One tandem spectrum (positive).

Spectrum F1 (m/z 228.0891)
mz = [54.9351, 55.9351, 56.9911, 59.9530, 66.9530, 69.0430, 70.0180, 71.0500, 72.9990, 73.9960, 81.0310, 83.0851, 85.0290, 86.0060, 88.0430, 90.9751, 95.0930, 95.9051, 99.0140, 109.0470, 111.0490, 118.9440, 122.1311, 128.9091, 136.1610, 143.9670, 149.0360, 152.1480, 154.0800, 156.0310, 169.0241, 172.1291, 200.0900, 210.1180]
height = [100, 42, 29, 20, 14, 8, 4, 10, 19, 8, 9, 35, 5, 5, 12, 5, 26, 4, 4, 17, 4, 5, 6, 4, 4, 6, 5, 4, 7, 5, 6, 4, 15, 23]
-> Formula: undetermined. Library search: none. Eluted at 101 s.

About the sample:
Organism or sample type: Homo sapiens
Mass spectrometer: Orbitrap Eclipse
Run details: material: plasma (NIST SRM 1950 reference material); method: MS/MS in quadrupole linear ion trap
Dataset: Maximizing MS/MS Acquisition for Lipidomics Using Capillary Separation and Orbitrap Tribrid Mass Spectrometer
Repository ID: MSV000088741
